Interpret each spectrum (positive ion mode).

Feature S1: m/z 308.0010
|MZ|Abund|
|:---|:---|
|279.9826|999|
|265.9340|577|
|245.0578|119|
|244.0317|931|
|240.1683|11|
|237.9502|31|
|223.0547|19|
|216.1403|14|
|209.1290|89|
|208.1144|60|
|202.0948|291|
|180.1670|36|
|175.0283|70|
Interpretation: Likely inorganic or metal-containing ion. A better scan would help confirm this. Eluted at 2.1 min. Collision energy 35.

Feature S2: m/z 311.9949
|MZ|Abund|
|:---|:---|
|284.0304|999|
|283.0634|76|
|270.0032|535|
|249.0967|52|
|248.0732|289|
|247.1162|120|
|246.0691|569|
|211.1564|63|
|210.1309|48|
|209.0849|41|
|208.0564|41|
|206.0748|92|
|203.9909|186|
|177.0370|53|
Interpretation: Likely inorganic or metal-containing ion. A better scan would help confirm this. Eluted at 2.1 min. Collision energy 35.

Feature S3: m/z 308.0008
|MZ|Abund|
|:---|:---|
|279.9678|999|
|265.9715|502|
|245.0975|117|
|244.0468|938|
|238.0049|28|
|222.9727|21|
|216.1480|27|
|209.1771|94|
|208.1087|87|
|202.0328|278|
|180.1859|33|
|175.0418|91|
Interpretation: Likely inorganic or metal-containing ion. A better scan would help confirm this. Eluted at 2.1 min. Collision energy 35.

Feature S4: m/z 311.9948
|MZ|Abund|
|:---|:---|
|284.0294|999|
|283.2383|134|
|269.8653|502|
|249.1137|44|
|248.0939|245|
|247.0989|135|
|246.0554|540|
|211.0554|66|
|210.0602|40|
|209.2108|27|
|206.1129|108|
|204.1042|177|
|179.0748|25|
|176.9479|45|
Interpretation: Likely inorganic or metal-containing ion. A better scan would help confirm this. Eluted at 2.1 min. Collision energy 35.

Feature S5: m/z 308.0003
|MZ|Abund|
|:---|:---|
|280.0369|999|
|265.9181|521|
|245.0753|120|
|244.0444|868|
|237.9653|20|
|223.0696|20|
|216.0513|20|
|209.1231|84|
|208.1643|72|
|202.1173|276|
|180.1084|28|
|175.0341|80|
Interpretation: Likely inorganic or metal-containing ion. A better scan would help confirm this. Eluted at 2.1 min. Collision energy 35.

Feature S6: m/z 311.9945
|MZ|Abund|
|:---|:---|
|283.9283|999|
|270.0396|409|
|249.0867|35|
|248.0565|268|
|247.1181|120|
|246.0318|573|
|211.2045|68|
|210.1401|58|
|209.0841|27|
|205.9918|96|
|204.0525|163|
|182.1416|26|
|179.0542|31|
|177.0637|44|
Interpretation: Likely inorganic or metal-containing ion. A better scan would help confirm this. Eluted at 2.1 min. Collision energy 35.

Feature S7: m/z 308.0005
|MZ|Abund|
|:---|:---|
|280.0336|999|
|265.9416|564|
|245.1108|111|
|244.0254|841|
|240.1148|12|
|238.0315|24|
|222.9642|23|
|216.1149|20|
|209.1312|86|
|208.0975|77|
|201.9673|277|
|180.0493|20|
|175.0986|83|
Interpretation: Likely inorganic or metal-containing ion. A better scan would help confirm this. Eluted at 2.2 min. Collision energy 35.

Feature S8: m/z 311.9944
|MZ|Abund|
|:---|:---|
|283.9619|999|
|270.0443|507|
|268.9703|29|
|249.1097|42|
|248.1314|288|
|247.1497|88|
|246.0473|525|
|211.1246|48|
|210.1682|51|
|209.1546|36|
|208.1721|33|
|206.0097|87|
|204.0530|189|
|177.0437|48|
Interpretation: Likely inorganic or metal-containing ion. A better scan would help confirm this. Eluted at 2.2 min. Collision energy 35.

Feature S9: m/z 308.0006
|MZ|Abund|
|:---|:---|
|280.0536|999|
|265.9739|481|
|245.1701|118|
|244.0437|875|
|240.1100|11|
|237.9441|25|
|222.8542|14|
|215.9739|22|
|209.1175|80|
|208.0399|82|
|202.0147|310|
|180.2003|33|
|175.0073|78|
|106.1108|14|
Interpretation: Likely inorganic or metal-containing ion. A better scan would help confirm this. Eluted at 2.2 min. Collision energy 35.

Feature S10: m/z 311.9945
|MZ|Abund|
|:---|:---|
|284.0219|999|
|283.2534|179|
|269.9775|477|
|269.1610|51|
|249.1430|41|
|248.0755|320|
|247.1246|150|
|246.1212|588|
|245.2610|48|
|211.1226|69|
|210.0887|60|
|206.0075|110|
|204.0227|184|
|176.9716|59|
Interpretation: Likely inorganic or metal-containing ion. A better scan would help confirm this. Eluted at 2.2 min. Collision energy 35.

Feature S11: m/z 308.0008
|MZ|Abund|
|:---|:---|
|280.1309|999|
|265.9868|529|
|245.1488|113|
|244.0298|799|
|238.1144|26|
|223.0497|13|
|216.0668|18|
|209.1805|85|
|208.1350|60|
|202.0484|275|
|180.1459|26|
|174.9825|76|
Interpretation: Likely inorganic or metal-containing ion. A better scan would help confirm this. Eluted at 2.2 min. Collision energy 35.

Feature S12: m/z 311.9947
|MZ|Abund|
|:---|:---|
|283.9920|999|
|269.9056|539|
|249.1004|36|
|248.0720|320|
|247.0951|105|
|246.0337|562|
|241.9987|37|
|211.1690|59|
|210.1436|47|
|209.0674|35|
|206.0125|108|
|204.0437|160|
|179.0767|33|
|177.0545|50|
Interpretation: Likely inorganic or metal-containing ion. A better scan would help confirm this. Eluted at 2.2 min. Collision energy 35.

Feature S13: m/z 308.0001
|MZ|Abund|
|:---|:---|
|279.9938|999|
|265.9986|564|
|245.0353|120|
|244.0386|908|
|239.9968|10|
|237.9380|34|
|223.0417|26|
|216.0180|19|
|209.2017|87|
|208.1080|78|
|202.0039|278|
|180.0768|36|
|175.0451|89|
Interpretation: Likely inorganic or metal-containing ion. A better scan would help confirm this. Eluted at 2.2 min. Collision energy 35.

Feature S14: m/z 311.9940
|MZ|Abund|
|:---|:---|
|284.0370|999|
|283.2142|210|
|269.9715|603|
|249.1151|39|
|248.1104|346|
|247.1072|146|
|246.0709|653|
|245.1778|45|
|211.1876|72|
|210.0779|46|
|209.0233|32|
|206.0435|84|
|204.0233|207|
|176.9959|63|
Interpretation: Likely inorganic or metal-containing ion. A better scan would help confirm this. Eluted at 2.3 min. Collision energy 35.

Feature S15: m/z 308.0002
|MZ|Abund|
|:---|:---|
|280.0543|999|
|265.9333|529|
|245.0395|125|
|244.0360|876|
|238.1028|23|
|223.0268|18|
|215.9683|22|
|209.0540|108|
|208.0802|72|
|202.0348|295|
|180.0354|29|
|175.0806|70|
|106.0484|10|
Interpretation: Likely inorganic or metal-containing ion. A better scan would help confirm this. Eluted at 2.3 min. Collision energy 35.

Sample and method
Species named by the depositors: Brassica oleracea var. capitata
MS platform: LTQ-FT (Thermo Fisher Scientific)
Sample: cultivar: Hatukoi; organism: Brassica oleracea var. capitata; tissue: leaf
Study: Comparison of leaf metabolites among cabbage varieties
